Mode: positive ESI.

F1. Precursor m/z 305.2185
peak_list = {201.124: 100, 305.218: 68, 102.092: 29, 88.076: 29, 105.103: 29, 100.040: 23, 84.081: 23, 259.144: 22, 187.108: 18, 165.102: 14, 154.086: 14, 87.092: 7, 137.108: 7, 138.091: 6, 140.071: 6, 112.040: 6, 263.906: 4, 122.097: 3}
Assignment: C13H29N4O4+; most likely C13H28N4O4 as [M+H]+. No structure assigned. Confidence 0.80. Retention 4.3 min.
Ranked candidates for C13H28N4O4 [M+H]+: NCCCCN(O)C(=O)CCC(=O)NCCCCCNO (in silico) (0.15); NCCCCCN(O)C(=O)CCC(=O)NCCCCNO (in silico) (0.05); other (0.80)
Peak assignments: 84.081 = C5H10N+; 87.092 = C4H11N2+; 88.076 = C4H10NO+; 100.040 = C4H6NO2+; 102.092 = C5H12NO+; 105.103 = C4H13N2O+; 112.040 = C5H6NO2+; 137.108 = C8H13N2+; 138.091 = C8H12NO+; 140.071 = C7H10NO2+; 154.086 = C8H12NO2+; 165.102 = C9H13N2O+; 187.108 = C8H15N2O3+; 201.124 = C9H17N2O3+; 305.218 = C13H29N4O4+ precursor

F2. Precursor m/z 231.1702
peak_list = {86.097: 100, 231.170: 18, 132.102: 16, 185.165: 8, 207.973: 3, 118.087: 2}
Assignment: Tentatively H-Ile-Val-OH, CCC(C)C(N)C(=O)NC(C(=O)O)C(C)C or a related isomer (C11H22N2O3, [M+H]+). Class: Carboxylic acids and derivatives. Confidence 0.56. Retention 4.5 min.
Ranked candidates for C11H22N2O3 [M+H]+: H-Ile-Val-OH, CCC(C)C(N)C(=O)NC(C(=O)O)C(C)C (0.42); Leucylvaline, CC(C)CC(N)C(=O)NC(C(=O)O)C(C)C (0.06); other (0.52)
Peak assignments: 86.097 = C5H12N+; 132.102 = C6H14NO2+ loss of C5H9NO; 185.165 = C10H21N2O+ loss of CH2O2; 231.170 = C11H23N2O3+ precursor

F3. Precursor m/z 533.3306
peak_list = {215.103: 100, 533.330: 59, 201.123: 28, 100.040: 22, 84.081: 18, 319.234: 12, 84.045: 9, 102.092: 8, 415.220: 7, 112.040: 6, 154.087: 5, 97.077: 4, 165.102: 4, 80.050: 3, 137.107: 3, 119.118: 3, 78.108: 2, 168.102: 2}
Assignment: C23H45N6O8+; most likely C23H44N6O8 as [M+H]+. No structure assigned. Class: Fatty Acyls. Confidence 0.98. Retention 4.6 min.
Ranked candidates for C23H44N6O8 [M+H]+: NCCCCCN(O)C(=O)CCC(=O)NCCCCCN(O)C(=O)CCC(=O)NCCCCC[N+](=O)[O-] (0.30); NCCCCCN(O)C(=O)CCC(O)=NCCCCCN(O)C(=O)CCC(O)=NCCCCN(O)C=O (in silico) (0.04); other (0.66)
Peak assignments: 84.045 = C4H6NO+; 84.081 = C5H10N+; 97.077 = C5H9N2+; 100.040 = C4H6NO2+; 102.092 = C5H12NO+; 112.040 = C5H6NO2+; 154.087 = C8H12NO2+; 201.123 = C9H17N2O3+; 215.103 = C9H15N2O4+; 319.234 = C14H31N4O4+; 415.220 = C18H31N4O7+; 533.330 = C23H45N6O8+ precursor

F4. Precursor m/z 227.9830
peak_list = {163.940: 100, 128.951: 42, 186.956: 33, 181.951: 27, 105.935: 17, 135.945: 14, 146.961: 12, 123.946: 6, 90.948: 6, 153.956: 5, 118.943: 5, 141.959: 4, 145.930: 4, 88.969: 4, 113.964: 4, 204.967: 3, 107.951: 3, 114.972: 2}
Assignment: Reads as inorganic or metal-containing ion. Confidence 0.80. Retention 4.7 min.

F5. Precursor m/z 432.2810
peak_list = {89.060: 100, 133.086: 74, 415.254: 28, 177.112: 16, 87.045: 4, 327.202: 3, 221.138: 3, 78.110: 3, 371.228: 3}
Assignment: Likely Nonaethylene glycol, OCCOCCOCCOCCOCCOCCOCCOCCOCCO (C18H38O10, [M+NH4]+). Class: Organooxygen compounds. Confidence 0.77. Retention 4.7 min.
Ranked candidates for C18H38O10 [M+NH4]+: Nonaethylene glycol, OCCOCCOCCOCCOCCOCCOCCOCCOCCO (0.77); other (0.23)
Peak assignments: 87.045 = C4H7O2+; 89.060 = C4H9O2+; 133.086 = C6H13O3+; 177.112 = C8H17O4+; 415.254 = C18H39O10+ loss of NH3

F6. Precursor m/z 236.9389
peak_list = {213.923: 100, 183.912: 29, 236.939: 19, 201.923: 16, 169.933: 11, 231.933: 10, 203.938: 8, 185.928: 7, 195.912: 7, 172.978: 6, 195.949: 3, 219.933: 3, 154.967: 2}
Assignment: Reads as inorganic or metal-containing ion. Confidence 0.80. Retention 5.1 min.

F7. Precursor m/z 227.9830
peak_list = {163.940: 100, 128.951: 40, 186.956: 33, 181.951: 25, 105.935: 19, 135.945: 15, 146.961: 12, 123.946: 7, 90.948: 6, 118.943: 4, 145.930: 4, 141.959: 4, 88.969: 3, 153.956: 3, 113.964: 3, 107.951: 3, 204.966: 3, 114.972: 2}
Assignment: Reads as inorganic or metal-containing ion. Confidence 0.80. Retention 5.3 min.

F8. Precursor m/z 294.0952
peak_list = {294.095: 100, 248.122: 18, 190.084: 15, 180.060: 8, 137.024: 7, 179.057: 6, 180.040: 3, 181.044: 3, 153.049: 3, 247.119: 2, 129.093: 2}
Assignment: Ion formula probably C12H17NNaO6+. Another ion of the same compound would help confirm this. Retention 5.6 min.

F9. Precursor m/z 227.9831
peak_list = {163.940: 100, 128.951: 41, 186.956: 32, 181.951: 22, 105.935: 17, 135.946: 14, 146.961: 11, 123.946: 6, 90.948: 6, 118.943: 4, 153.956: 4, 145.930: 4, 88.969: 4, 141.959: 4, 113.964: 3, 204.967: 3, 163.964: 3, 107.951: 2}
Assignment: Reads as inorganic or metal-containing ion. Confidence 0.80. Retention 5.7 min.

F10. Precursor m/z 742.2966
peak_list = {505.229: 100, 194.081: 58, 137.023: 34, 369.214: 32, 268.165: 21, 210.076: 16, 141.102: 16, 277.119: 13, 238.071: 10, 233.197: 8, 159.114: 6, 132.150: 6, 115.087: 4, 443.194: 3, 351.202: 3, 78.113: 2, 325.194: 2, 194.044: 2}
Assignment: Tentatively CC(O)C(NC(=O)c1cccc(O)c1O)C(=O)NCCCN(CCCNC(=O)c1cccc(O)c1O)C(=O)C(NC(=O)c1cccc(O)c1O)C(C)O (C35H43N5O13, [M+H]+). Confidence 0.54. Retention 6.1 min.
Ranked candidates for C35H43N5O13 [M+H]+: CC(O)C(NC(=O)c1cccc(O)c1O)C(=O)NCCCN(CCCNC(=O)c1cccc(O)c1O)C(=O)C(NC(=O)c1cccc(O)c1O)C(C)O (0.54); other (0.46)
Peak assignments: 132.150 = C6H18N3+; 137.023 = C7H5O3+; 141.102 = C7H13N2O+; 159.114 = C7H15N2O2+; 194.081 = C10H12NO3+; 210.076 = C10H12NO4+; 233.197 = C10H25N4O2+; 238.071 = C11H12NO5+; 268.165 = C13H22N3O3+; 277.119 = C14H17N2O4+

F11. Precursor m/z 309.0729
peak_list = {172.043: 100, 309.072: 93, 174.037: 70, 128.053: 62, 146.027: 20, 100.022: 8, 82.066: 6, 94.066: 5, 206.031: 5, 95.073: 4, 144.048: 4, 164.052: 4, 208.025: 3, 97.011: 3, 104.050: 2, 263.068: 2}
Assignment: Tentatively CN1C(C(=O)O)CSC1C1CSC(c2ccccc2)=N1 (C14H16N2O2S2, [M+H]+). Class: Carboxylic acids and derivatives. Confidence 0.60. Retention 6.3 min.
Ranked candidates for C14H16N2O2S2 [M+H]+: CN1C(C(=O)O)CSC1C1CSC(c2ccccc2)=N1 (0.60); other (0.40)
Peak assignments: 82.066 = C5H8N+; 94.066 = C6H8N+; 100.022 = C4H6NS+; 128.053 = C6H10NS+; 146.027 = C5H8NO2S+; 172.043 = C7H10NO2S+; 174.037 = C10H8NS+; 206.031 = C7H12NO2S2+; 309.072 = C14H17N2O2S2+ precursor

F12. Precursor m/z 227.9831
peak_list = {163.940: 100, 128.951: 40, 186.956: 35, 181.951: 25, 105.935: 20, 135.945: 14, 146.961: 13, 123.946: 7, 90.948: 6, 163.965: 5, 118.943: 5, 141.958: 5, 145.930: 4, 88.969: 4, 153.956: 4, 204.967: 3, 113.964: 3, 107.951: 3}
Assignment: Reads as inorganic or metal-containing ion. Confidence 0.80. Retention 6.3 min.

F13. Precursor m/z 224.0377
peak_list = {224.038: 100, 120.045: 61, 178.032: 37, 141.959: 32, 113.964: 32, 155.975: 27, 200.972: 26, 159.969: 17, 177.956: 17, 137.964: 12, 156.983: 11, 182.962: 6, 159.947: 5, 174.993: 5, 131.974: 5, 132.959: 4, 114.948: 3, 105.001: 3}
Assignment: Tentatively Dihydroaeruginoic acid, O=C(O)C1CSC(c2ccccc2O)=N1 (C10H9NO3S, [M+H]+). Confidence 0.62. Retention 6.7 min.
Ranked candidates for C10H9NO3S [M+H]+: Dihydroaeruginoic acid, O=C(O)C1CSC(c2ccccc2O)=N1 (0.62); other (0.38)
Peak assignments: 105.001 = C3H5O2S+; 113.964 = C3NO2S+; 120.045 = C7H6NO+; 131.974 = C3H2NO3S+ loss of C7H8; 141.959 = C4NO3S+ loss of C6H10; 156.983 = C5H3NO3S+•; 178.032 = C9H8NOS+ loss of CH2O2; 224.038 = C10H10NO3S+ precursor

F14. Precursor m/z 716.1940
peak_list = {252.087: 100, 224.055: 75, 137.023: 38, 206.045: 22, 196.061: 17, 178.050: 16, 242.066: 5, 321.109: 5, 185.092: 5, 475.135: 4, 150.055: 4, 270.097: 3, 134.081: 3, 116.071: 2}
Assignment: Ranked ion formulas (unconfirmed): C32H34N3O16+, score 0.08. Retention 6.7 min.

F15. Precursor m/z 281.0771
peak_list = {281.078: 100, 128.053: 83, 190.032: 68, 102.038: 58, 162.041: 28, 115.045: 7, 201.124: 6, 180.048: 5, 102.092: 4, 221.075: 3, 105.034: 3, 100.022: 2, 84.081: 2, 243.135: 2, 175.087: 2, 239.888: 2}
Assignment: Tentatively CN1CCSC1C1CSC(c2ccccc2O)=N1 (C13H16N2OS2, [M+H]+). Confidence 0.67. Retention 6.8 min.
Ranked candidates for C13H16N2OS2 [M+H]+: CN1CCSC1C1CSC(c2ccccc2O)=N1 (0.67); other (0.33)
Peak assignments: 102.038 = C4H8NS+; 102.092 = C5H12NO+; 128.053 = C6H10NS+; 162.041 = C6H12NS2+; 180.048 = C9H10NOS+; 190.032 = C10H8NOS+ loss of C3H9NS; 281.078 = C13H17N2OS2+ precursor

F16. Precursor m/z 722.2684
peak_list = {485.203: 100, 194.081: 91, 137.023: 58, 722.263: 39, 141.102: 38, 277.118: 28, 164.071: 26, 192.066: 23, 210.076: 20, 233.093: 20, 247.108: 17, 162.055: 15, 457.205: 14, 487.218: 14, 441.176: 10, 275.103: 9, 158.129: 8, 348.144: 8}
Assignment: By mass alone: 158.129 C7H16N3O+, 141.102 C7H13N2O+. Retention 6.9 min.

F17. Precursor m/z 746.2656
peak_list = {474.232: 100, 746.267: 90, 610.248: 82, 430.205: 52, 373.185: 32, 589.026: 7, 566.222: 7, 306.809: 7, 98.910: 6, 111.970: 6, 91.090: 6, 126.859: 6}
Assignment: Ranked ion formulas (unconfirmed): C36H44NO16+, score 0.70. If C36H44NO16+: fragments: 566.222 C27H36NO12+, 474.232 C22H36NO10+, 373.185 C18H29O8+. Retention 6.9 min.

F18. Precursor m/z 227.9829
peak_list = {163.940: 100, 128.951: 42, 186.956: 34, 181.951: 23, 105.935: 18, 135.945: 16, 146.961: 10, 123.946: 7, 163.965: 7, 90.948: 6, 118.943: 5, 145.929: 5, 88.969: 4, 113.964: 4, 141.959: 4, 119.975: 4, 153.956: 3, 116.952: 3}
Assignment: Reads as inorganic or metal-containing ion. Confidence 0.80. Retention 7.0 min.

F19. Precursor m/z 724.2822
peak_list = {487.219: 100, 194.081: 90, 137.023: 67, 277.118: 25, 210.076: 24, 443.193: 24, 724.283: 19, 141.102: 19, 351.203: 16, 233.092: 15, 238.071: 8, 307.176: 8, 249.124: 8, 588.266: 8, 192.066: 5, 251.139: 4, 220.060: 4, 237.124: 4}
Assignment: Ion formula probably C35H42N5O12+. Confidence 0.59. Retention 7.1 min.
Peak assignments: 137.023 = C7H5O3+; 141.102 = C7H13N2O+; 192.066 = C10H10NO3+; 194.081 = C10H12NO3+; 210.076 = C10H12NO4+; 220.060 = C11H10NO4+; 233.092 = C12H13N2O3+; 237.124 = C12H17N2O3+; 238.071 = C11H12NO5+; 249.124 = C13H17N2O3+; 251.139 = C13H19N2O3+; 277.118 = C14H17N2O4+; 588.266 = C28H38N5O9+; 724.283 = C35H42N5O12+ precursor

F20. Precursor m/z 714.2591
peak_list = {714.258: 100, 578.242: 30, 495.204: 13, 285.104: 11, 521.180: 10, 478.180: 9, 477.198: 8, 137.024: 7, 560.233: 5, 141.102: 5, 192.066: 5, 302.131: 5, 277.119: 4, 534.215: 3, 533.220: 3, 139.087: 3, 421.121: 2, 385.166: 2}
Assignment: By mass alone: 141.102 C7H13N2O+, 139.087 C7H11N2O+. Retention 7.3 min.

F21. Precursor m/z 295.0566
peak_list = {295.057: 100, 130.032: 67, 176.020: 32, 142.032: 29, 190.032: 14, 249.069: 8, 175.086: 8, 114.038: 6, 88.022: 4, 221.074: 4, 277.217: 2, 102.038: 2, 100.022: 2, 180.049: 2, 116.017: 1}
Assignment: C13H15N2O2S2+; most likely C13H14N2O2S2 as [M+H]+. No structure assigned. Confidence 0.89. Retention 7.3 min.
Ranked candidates for C13H14N2O2S2 [M+H]+: CN1C(=O)CSC1C1CSC(c2ccccc2O)=N1 (in silico) (0.19); other (0.81)
Peak assignments: 88.022 = C3H6NS+; 114.038 = C5H8NS+; 130.032 = C5H8NOS+; 142.032 = C6H8NOS+; 175.086 = C10H11N2O+; 176.020 = C6H10NOS2+; 190.032 = C10H8NOS+; 221.074 = C11H13N2OS+ loss of C2H2OS; 249.069 = C12H13N2O2S+ loss of CH2S; 295.057 = C13H15N2O2S2+ precursor

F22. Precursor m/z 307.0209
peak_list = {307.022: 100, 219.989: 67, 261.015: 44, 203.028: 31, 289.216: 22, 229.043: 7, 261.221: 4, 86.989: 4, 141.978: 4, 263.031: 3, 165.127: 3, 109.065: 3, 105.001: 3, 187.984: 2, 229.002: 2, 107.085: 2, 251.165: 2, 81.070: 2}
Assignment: Tentatively O=C(O)C1CSC(c2csc(-c3ccccc3O)n2)=N1 (C13H10N2O3S2, [M+H]+). Class: Carboxylic acids and derivatives. Confidence 0.56. Retention 7.3 min.
Ranked candidates for C13H10N2O3S2 [M+H]+: O=C(O)C1CSC(c2csc(-c3ccccc3O)n2)=N1 (0.56); C=COc1ccc2nc(C3=NC(C(=O)O)CS3)sc2c1 (0.05); O=C(O)C1CSC(C=Cc2nc3ccc(O)cc3s2)=N1 (0.04); other (0.35)
Peak assignments: 86.989 = C3H3OS+; 141.978 = C5H4NS2+; 203.028 = C10H7N2OS+; 219.989 = C10H6NOS2+ loss of C3H5NO2; 229.043 = C12H9N2OS+ loss of CH2O2S; 261.015 = C12H9N2OS2+ loss of CH2O2; 263.031 = C12H11N2OS2+ loss of CO2; 307.022 = C13H11N2O3S2+ precursor

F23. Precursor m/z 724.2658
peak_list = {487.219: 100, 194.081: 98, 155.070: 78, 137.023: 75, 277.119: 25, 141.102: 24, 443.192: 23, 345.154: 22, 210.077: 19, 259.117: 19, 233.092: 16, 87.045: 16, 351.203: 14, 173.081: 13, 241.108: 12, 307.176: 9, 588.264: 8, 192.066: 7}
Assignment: By mass alone: 173.081 C8H13O4+, 155.070 C8H11O3+, 141.102 C7H13N2O+, 87.045 C4H7O2+. Retention 7.5 min.

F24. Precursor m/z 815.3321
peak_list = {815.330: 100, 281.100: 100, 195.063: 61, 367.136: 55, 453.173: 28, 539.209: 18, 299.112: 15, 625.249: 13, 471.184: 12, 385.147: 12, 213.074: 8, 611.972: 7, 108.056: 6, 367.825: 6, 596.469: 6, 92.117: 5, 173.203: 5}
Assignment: Likely CC(O)CC(=O)OC(C)CC(=O)OC(C)CC(=O)OC(C)CC(=O)OC(C)CC(=O)OC(C)CC(=O)OC(C)CC(=O)OC(C)CC(=O)OC(C)CC(=O)O (C36H56O19, [M+Na]+). Class: Carboxylic acids and derivatives. Confidence 0.78. Retention 7.5 min.
Ranked candidates for C36H56O19 [M+Na]+: CC(O)CC(=O)OC(C)CC(=O)OC(C)CC(=O)OC(C)CC(=O)OC(C)CC(=O)OC(C)CC(=O)OC(C)CC(=O)OC(C)CC(=O)OC(C)CC(=O)O (0.78); other (0.22)
Peak assignments: 195.063 = C8H12NaO4+; 213.074 = C8H14NaO5+; 281.100 = C12H18NaO6+; 299.112 = C14H19O7+; 367.136 = C16H24NaO8+; 385.147 = C16H26NaO9+; 453.173 = C20H30NaO10+; 471.184 = C20H32NaO11+; 539.209 = C24H36NaO12+; 815.330 = C36H56NaO19+ precursor

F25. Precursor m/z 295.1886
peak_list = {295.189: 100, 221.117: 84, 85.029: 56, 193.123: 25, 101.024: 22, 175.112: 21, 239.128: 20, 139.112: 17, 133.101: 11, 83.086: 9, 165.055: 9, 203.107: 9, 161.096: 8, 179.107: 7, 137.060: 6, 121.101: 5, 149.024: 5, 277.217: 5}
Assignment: By mass alone: 139.112 C9H15O+, 137.060 C8H9O2+, 121.101 C9H13+, 101.024 C4H5O3+, 85.029 C4H5O2+, 83.086 C6H11+. Retention 7.6 min.

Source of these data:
Mass spectrometer: Q Exactive
Material: siderophore standard mixture
Treatment: no iron added
Run type: standard
Study: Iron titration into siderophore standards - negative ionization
